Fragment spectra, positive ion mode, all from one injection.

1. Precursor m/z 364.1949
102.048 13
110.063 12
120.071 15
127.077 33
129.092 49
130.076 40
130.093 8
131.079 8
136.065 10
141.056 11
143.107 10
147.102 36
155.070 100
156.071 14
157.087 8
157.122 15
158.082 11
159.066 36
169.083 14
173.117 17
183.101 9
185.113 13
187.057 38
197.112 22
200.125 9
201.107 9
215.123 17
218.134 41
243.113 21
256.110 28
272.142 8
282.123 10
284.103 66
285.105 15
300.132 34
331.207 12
By mass alone: 157.122 C9H17O2+, 155.070 C8H11O3+, 147.102 C7H15O3+. No confident formula. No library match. Observed at 2.4 min.

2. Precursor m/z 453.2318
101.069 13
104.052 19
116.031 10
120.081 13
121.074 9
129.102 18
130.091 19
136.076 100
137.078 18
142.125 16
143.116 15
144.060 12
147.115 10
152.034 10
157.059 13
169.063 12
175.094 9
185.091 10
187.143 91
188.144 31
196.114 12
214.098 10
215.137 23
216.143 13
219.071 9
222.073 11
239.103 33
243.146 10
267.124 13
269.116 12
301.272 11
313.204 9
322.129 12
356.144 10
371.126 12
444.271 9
By mass alone: 136.076 C8H10NO+, 120.081 C8H10N+. Often a marker: 136.076 (tyrosine immonium); isomers are possible. No confident formula. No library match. Observed at 2.2 min.

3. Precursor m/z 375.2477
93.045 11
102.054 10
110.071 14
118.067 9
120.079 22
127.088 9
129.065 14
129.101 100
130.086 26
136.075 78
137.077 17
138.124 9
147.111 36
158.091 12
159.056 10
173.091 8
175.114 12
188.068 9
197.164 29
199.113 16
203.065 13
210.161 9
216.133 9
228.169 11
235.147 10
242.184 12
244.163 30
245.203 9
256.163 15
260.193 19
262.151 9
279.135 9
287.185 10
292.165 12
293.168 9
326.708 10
By mass alone: 147.111 C6H15N2O2+, 129.065 C5H9N2O2+, 102.054 C4H8NO2+. No confident formula. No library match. Observed at 2.1 min.

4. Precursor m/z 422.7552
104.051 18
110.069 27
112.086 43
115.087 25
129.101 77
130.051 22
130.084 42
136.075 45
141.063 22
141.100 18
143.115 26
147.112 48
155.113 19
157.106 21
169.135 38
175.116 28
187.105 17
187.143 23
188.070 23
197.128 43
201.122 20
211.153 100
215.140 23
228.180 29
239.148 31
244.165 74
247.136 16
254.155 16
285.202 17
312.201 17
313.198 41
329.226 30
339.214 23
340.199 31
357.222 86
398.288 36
By mass alone: 147.112 C6H15N2O2+, 115.087 C5H11N2O+, 112.086 C5H10N3+. No confident formula. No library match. Observed at 2.3 min.

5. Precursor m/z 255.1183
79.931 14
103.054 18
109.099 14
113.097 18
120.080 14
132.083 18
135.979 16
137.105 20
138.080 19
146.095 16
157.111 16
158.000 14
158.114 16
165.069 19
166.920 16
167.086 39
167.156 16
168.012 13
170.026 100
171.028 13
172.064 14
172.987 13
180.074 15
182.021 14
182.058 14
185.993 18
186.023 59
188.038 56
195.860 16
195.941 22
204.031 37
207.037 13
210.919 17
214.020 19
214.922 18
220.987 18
No confident formula. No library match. Observed at 1.9 min.

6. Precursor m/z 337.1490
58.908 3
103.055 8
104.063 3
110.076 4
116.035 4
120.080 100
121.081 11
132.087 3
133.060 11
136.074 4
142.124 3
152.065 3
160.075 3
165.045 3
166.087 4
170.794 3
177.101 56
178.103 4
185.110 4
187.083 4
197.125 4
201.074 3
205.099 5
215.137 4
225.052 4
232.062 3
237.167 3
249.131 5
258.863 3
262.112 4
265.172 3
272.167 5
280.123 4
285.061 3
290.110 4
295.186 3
Tentative composition C15H21N4O5+. Confidence 0.59. Observed at 0.9 min.
Chance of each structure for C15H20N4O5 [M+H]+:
NCC(=O)NC(Cc1ccccc1)C(=O)NCC(=O)NCC(=O)O (0.10)
Phe-Gly-Asn, NC(=O)CC(NC(=O)CNC(=O)C(N)Cc1ccccc1)C(=O)O (0.05)
NC(Cc1ccccc1)C(=O)NCC(=O)NCC(=O)NCC(=O)O (in silico) (0.05)
Gly-Phe-Asn, NCC(=O)NC(Cc1ccccc1)C(=O)NC(CC(N)=O)C(=O)O (0.05)
none of these (0.75)
Peaks:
103.055: C8H7+
120.080: C8H10N+
133.060: C4H9N2O3+
177.101: C10H13N2O+ (loss of C5H8N2O4)

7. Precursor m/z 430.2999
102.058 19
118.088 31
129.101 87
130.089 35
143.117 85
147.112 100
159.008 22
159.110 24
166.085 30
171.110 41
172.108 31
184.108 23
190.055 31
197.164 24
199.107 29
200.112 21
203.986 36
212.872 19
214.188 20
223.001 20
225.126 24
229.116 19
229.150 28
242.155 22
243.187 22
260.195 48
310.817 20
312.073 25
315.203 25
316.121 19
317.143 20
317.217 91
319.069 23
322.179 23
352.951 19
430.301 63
By mass alone: 147.112 C6H15N2O2+. No confident formula. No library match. Observed at 1.7 min.

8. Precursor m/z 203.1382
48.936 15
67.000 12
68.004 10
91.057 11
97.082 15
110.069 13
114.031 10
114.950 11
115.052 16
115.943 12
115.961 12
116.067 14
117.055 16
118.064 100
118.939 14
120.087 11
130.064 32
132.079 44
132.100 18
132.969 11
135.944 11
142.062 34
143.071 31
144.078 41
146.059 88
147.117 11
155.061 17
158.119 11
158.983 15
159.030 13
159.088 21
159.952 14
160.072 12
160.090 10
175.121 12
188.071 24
Tentative composition C9H19N2O3+. The call may need more than this one scan. Much of the strong signal is not assigned to this ion. Observed at 0.7 min.

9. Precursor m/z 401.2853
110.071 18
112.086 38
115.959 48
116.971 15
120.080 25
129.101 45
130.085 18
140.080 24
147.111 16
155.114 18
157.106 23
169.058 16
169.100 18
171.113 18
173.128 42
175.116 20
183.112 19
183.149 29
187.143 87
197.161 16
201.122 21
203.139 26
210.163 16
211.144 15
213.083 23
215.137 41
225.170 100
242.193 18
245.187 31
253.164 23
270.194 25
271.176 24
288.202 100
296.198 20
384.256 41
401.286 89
Tentative composition C18H37N6O4+. Confidence 0.60. Observed at 2.3 min.
Chance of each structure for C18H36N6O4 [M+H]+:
Leu-Arg-Ile, CCC(C)C(NC(=O)C(CCCN=C(N)N)NC(=O)C(N)CC(C)C)C(=O)O (0.07)
Ile-Arg-Ile, CCC(C)C(N)C(=O)NC(CCCN=C(N)N)C(=O)NC(C(=O)O)C(C)CC (0.07)
Leu-Arg-Leu, CC(C)CC(N)C(=O)NC(CCCN=C(N)N)C(=O)NC(CC(C)C)C(=O)O (0.05)
Ile-Arg-Leu, CCC(C)C(N)C(=O)NC(CCCN=C(N)N)C(=O)NC(CC(C)C)C(=O)O (0.04)
Arg-Ile-Ile, CCC(C)C(NC(=O)C(NC(=O)C(N)CCCN=C(N)N)C(C)CC)C(=O)O (0.04)
none of these (0.73)
Peaks:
110.071: C5H8N3+
112.086: C5H10N3+
120.080: C8H10N+
129.101: C6H13N2O+
130.085: C6H12NO2+
169.100: C13H13+
171.113: C8H15N2O2+
173.128: C8H17N2O2+
183.112: C9H15N2O2+
183.149: C10H19N2O+
187.143: C9H19N2O2+
201.122: C9H17N2O3+
203.139: C9H19N2O3+ (loss of C9H18N4O)
211.144: C11H19N2O2+ (loss of C7H18N4O2)
213.083: C7H11N5O3+•
225.170: C11H21N4O+ (loss of C7H16N2O3)
245.187: C15H23N3+•
253.164: C12H21N4O2+ (loss of C6H16N2O2)
270.194: C17H24N3+ (loss of CH13N3O4)
271.176: C12H23N4O3+ (loss of C6H14N2O)
288.202: C12H26N5O3+ (loss of C6H11NO)
401.286: C18H37N6O4+ precursor

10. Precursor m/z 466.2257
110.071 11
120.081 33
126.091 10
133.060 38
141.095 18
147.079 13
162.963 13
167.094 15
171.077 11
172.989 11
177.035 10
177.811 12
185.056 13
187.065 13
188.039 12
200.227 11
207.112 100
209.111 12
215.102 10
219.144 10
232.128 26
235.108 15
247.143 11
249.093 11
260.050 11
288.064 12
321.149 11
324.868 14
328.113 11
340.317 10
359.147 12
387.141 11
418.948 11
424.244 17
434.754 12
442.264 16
By mass alone: 126.091 C7H12NO+, 120.081 C8H10N+. Often a marker: 120.081 (phenylalanine immonium); isomers are possible. No confident formula. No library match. Observed at 1.8 min.

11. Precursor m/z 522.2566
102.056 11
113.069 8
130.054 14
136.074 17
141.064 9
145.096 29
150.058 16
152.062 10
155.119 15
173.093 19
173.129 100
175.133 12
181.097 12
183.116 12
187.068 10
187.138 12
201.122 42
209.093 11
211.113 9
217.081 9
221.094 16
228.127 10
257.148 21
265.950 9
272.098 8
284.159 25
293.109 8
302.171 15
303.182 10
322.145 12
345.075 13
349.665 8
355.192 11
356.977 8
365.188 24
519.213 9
By mass alone: 145.096 C6H13N2O2+. No confident formula. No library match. Observed at 2.1 min.

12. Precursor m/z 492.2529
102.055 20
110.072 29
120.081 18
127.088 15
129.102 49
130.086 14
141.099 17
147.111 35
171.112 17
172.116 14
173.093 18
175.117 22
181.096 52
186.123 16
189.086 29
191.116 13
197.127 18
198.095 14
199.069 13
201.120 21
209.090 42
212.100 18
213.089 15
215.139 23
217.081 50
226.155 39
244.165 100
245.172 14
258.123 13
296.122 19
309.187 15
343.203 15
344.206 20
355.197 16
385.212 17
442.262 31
By mass alone: 130.086 C6H12NO2+, 120.081 C8H10N+, 102.055 C4H8NO2+. Often a marker: 120.081 (phenylalanine immonium); isomers are possible. No confident formula. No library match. Observed at 2.3 min.

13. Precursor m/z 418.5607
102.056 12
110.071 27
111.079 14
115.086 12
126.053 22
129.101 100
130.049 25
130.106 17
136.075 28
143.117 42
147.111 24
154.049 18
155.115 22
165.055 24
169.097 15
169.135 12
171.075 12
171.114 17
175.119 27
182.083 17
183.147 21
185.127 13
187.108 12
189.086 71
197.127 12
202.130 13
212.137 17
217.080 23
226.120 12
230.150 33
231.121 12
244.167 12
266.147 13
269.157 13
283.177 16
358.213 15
By mass alone: 171.075 C7H11N2O3+, 130.049 C5H8NO3+, 115.086 C5H11N2O+. No confident formula. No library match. Observed at 2.2 min.

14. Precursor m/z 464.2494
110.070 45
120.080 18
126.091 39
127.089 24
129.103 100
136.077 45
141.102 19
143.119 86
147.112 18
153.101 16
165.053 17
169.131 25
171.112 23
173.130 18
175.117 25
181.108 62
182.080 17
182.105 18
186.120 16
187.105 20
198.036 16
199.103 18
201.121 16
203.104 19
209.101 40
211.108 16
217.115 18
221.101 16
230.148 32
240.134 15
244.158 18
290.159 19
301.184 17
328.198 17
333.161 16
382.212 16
By mass alone: 147.112 C6H15N2O2+, 141.102 C7H13N2O+, 126.091 C7H12NO+, 120.080 C8H10N+, 110.070 C5H8N3+. Often a marker: 120.080 (phenylalanine immonium), 110.070 (histidine immonium); isomers are possible. No confident formula. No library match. Observed at 2.2 min.

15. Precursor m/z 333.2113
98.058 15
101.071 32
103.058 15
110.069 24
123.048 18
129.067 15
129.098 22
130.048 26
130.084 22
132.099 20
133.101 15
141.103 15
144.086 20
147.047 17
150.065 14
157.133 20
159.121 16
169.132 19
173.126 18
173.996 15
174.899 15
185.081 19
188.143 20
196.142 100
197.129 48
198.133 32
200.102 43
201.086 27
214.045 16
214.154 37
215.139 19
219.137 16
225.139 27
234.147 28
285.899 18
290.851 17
By mass alone: 133.101 C10H13+, 101.071 C4H9N2O+. No confident formula. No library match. Observed at 0.6 min.

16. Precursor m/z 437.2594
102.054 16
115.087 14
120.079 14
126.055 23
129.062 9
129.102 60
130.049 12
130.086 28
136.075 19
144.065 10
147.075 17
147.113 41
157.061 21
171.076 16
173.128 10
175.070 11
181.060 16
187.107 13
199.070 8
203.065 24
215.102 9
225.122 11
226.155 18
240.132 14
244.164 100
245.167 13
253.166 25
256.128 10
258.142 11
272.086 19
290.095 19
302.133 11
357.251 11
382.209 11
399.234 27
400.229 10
By mass alone: 147.075 C5H11N2O3+, 144.065 C6H10NO3+, 130.049 C5H8NO3+, 126.055 C6H8NO2+, 115.087 C5H11N2O+, 102.054 C4H8NO2+. No confident formula. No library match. Observed at 2.2 min.

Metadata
Species: Homo sapiens
Mass spectrometer: maXis
Method: organic extract, maXis
Material: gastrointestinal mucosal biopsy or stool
Project: Human dataset
Keywords: Human, Gastrointestinal tract
Repository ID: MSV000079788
